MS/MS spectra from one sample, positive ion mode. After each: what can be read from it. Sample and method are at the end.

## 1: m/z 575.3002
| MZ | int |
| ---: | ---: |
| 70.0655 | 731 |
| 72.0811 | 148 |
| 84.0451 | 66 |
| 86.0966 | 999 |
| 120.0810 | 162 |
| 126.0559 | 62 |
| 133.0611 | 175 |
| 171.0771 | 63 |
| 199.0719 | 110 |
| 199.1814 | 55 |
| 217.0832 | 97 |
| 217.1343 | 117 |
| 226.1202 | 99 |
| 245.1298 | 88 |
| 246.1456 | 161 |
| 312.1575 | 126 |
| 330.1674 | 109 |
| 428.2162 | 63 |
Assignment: Small ions: 171.0771 C7H11N2O3+, 120.0810 C8H10N+, 86.0966 C5H12N+, 84.0451 C4H6NO+, 72.0811 C4H10N+, 70.0655 C4H8N+. Often a marker: 120.0810 (phenylalanine immonium), 86.0966 (leucine or isoleucine immonium), 70.0655 (proline immonium); isomers are possible. Eluted at 3.9 min.

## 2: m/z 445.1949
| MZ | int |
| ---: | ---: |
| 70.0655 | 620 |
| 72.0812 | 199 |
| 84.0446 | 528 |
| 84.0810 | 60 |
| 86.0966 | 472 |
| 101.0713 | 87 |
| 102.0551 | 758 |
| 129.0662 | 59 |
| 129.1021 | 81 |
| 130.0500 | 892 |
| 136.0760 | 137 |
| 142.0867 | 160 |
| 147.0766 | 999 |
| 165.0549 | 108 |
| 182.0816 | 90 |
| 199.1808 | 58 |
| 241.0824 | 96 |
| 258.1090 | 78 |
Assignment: Best ion formula, uncertain: C18H29N4O9+. Eluted at 4.1 min.
Peak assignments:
70.0655 C4H8N+
72.0812 C4H10N+
84.0446 C4H6NO+
84.0810 C5H10N+
86.0966 C5H12N+
101.0713 C4H9N2O+
102.0551 C4H8NO2+
129.0662 C5H9N2O2+
129.1021 C6H13N2O+
130.0500 C5H8NO3+
136.0760 C8H10NO+
142.0867 C7H12NO2+
147.0766 C5H11N2O3+
165.0549 C9H9O3+
182.0816 C9H12NO3+
199.1808 C11H23N2O+
241.0824 C10H13N2O5+
258.1090 C10H16N3O5+

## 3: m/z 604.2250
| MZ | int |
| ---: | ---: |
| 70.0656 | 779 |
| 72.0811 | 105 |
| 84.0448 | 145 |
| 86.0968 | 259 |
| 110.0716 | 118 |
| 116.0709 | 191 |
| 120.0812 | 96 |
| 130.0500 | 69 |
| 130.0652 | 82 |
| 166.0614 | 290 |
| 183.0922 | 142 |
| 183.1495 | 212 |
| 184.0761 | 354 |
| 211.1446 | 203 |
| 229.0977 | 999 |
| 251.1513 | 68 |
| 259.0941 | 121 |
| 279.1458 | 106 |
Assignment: Small ions: 130.0652 C9H8N+, 130.0500 C5H8NO3+, 120.0812 C8H10N+, 116.0709 C5H10NO2+, 110.0716 C5H8N3+, 86.0968 C5H12N+, 84.0448 C4H6NO+, 72.0811 C4H10N+, 70.0656 C4H8N+. Often a marker: 70.0656 (proline immonium); isomers are possible. Eluted at 6.0 min.

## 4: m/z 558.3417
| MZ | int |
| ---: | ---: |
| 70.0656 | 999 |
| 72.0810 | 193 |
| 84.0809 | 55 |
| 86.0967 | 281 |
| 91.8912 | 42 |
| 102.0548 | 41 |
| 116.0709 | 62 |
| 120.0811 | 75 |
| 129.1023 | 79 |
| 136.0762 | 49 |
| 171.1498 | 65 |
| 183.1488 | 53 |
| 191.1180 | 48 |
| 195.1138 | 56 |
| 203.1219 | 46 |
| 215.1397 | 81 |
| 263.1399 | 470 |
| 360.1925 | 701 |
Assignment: Small ions: 171.1498 C9H19N2O+, 129.1023 C6H13N2O+, 120.0811 C8H10N+, 116.0709 C5H10NO2+, 86.0967 C5H12N+, 84.0809 C5H10N+, 72.0810 C4H10N+, 70.0656 C4H8N+. Often a marker: 86.0967 (leucine or isoleucine immonium), 70.0656 (proline immonium); isomers are possible. Eluted at 6.0 min.

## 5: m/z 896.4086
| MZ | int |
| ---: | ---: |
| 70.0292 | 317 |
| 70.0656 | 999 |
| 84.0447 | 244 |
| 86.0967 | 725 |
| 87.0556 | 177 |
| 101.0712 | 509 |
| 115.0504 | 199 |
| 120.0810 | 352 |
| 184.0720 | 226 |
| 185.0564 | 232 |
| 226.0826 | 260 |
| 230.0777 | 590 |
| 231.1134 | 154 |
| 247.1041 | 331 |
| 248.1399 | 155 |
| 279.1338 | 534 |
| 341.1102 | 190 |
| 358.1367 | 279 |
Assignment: Small ions: 120.0810 C8H10N+, 115.0504 C4H7N2O2+, 101.0712 C4H9N2O+, 87.0556 C3H7N2O+, 86.0967 C5H12N+, 84.0447 C4H6NO+, 70.0656 C4H8N+, 70.0292 C3H4NO+. Often a marker: 120.0810 (phenylalanine immonium), 84.0447 (glutamate or glutamine fragment), 70.0656 (proline immonium); isomers are possible. Eluted at 6.7 min.

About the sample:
Organism: Bacteroides thetaiotaomicron
Acquired on: Q Exactive
Strain: VPI-5482
Method: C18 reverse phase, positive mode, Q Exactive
Extract: C18 SPE, methanol-water (1:1)
Time: 72 h
Treatment: Mayonnaise extract
Medium: PSB
Data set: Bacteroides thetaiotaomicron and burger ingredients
